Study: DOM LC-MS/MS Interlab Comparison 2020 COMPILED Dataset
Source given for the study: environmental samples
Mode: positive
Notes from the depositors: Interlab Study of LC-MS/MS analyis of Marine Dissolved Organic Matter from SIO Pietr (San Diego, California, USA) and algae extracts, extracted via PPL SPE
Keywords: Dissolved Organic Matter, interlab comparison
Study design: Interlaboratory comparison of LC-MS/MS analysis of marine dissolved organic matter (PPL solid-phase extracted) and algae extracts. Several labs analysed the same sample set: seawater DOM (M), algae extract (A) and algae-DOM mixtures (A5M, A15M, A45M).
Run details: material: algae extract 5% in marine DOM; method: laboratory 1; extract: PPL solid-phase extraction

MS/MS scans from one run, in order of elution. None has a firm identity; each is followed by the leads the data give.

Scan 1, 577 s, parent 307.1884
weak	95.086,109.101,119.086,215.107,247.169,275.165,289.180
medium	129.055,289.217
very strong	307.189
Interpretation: Tentative composition C16H28NaO4+. This spectrum alone may not be enough to confirm it. (p = 0.52).
Annotated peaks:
  307.189: C16H28NaO4+ precursor
  247.169: C16H23O2+ loss of H5NaO2
  129.055: C6H9O3+ loss of C10H19NaO
  119.086: C9H11+ loss of C7H17NaO4
  109.101: C8H13+ loss of C8H15NaO4
  95.086: C7H11+

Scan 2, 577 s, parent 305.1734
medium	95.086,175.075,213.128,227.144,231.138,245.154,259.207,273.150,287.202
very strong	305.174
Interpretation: Likely formula C16H26O4 ([M+Na]+, ion C16H26NaO4+). This ion alone may not settle the call. (p = 0.70).
Annotated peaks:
  305.174: C16H26NaO4+ precursor
  245.154: C16H21O2+ loss of H5NaO2
  231.138: C15H19O2+ loss of CH7NaO2
  213.128: C15H17O+ loss of CH9NaO3
  95.086: C7H11+

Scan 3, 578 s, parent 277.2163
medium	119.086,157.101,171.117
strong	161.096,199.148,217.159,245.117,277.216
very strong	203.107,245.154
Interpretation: Composition C18H29O2+; not identified further.

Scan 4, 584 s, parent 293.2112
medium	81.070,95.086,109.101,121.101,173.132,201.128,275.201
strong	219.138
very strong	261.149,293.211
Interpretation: Composition C18H29O3+; not identified further. (p = 1.00).
Annotated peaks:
  293.211: C18H29O3+ precursor
  275.201: C18H27O2+ loss of H2O
  219.138: C14H19O2+ loss of C4H10O
  173.132: C13H17+ loss of C5H12O3
  121.101: C9H13+ loss of C9H16O3
  109.101: C8H13+ loss of C10H16O3
  95.086: C7H11+ loss of C11H18O3
  81.070: C6H9+

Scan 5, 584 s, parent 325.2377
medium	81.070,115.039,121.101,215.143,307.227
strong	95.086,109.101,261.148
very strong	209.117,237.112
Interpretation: Likely formula C19H32O4 ([M+H]+, ion C19H33O4+). (p = 0.84).
Annotated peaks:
  307.227: C19H31O3+ loss of H2O
  209.117: C12H17O3+ loss of C7H16O
  121.101: C9H13+
  115.039: C5H7O3+
  109.101: C8H13+
  95.086: C7H11+
  81.070: C6H9+

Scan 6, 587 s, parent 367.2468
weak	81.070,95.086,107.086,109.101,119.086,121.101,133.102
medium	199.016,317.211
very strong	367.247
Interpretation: Tentative composition C21H35O5+. (p = 0.80).
Annotated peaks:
  367.247: C21H35O5+ precursor
  317.211: C20H29O3+ loss of CH6O2
  133.102: C10H13+
  121.101: C9H13+
  119.086: C9H11+
  109.101: C8H13+
  107.086: C8H11+
  95.086: C7H11+
  81.070: C6H9+

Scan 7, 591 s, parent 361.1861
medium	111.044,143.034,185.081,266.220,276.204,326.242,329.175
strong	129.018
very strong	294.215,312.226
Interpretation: Fragments with one fitting formula: 143.034 C6H7O4+, 129.018 C5H5O4+, 111.044 C6H7O2+.

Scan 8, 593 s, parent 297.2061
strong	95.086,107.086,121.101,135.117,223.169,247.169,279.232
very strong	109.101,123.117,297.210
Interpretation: Ranked ion formulas (unconfirmed): C17H29O4+ (95% of fragment height). If right, neutral C17H28O4, [M+H]+. Under C17H29O4+: fragments: 247.169 C16H23O2+, 223.169 C14H23O2+, 135.117 C10H15+, 123.117 C9H15+, 121.101 C9H13+, 109.101 C8H13+, 107.086 C8H11+, 95.086 C7H11+. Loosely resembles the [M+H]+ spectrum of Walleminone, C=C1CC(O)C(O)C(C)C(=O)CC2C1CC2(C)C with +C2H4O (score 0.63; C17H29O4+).

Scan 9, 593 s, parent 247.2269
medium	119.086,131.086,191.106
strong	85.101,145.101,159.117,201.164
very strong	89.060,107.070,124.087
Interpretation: Likely formula C14H30O3 ([M+H]+, ion C14H31O3+).

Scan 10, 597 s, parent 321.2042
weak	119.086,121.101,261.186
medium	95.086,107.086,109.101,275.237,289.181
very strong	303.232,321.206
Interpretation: Composition C17H30NaO4+; not identified further. This ion alone may not settle the call.

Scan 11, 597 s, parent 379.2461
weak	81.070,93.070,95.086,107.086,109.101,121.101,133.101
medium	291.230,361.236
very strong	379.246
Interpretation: Likely formula C20H36O5 ([M+Na]+, ion C20H36NaO5+). (p = 0.83).
Annotated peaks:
  379.246: C20H36NaO5+ precursor
  361.236: C20H34NaO4+ loss of H2O
  291.230: C17H32NaO2+ loss of C3H4O3
  133.101: C10H13+
  121.101: C9H13+
  109.101: C8H13+
  107.086: C8H11+
  95.086: C7H11+
  93.070: C7H9+
  81.070: C6H9+

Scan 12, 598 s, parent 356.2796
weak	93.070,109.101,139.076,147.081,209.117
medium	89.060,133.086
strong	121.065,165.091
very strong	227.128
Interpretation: Tentatively CC(C)(C)CC(C)(C)c1ccc(OCCOCCOCCO)cc1 (C20H34O4, [M+NH4]+). (p = 0.63).
Annotated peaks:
  227.128: C12H19O4+ loss of C8H19N
  165.091: C10H13O2+ loss of C10H25NO2
  147.081: C10H11O+
  139.076: C8H11O2+
  121.065: C8H9O+
  93.070: C7H9+
Candidates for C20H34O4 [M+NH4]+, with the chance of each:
  CC(C)(C)CC(C)(C)c1ccc(OCCOCCOCCO)cc1 0.63
  CCCCCC(C)(C)c1ccc(OCCOCCOCCO)cc1 0.06
  not listed 0.31

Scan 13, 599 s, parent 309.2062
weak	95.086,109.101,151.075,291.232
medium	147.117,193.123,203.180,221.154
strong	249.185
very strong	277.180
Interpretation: Likely formula C18H28O4 ([M+H]+, ion C18H29O4+). (p = 0.85).
Annotated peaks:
  277.180: C17H25O3+ loss of CH4O
  249.185: C16H25O2+ loss of C2H4O2
  221.154: C14H21O2+ loss of C4H8O2
  203.180: C15H23+ loss of C3H6O4
  193.123: C12H17O2+ loss of C6H12O2
  151.075: C9H11O2+ loss of C9H18O2
  147.117: C11H15+ loss of C7H14O4
  109.101: C8H13+
  95.086: C7H11+

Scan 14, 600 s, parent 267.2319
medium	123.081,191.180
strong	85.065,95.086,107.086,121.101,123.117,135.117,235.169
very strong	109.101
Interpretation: Likely formula C17H30O2 ([M+H]+, ion C17H31O2+). (p = 0.79).
Annotated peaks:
  191.180: C14H23+ loss of C3H8O2
  135.117: C10H15+ loss of C7H16O2
  123.117: C9H15+ loss of C8H16O2
  123.081: C8H11O+ loss of C9H20O
  121.101: C9H13+ loss of C8H18O2
  109.101: C8H13+ loss of C9H18O2
  107.086: C8H11+ loss of C9H20O2
  95.086: C7H11+ loss of C10H20O2
  85.065: C5H9O+ loss of C12H22O

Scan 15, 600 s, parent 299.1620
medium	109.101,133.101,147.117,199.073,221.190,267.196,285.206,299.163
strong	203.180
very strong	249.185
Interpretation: Composition C17H24NaO3+; not identified further. This ion alone may not settle the call. (p = 0.96).
Annotated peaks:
  299.163: C17H24NaO3+ precursor
  203.180: C15H23+ loss of C2HNaO3
  199.073: C11H12NaO2+ loss of C6H12O
  147.117: C11H15+ loss of C6H9NaO3
  133.101: C10H13+ loss of C7H11NaO3
  109.101: C8H13+ loss of C9H11NaO3
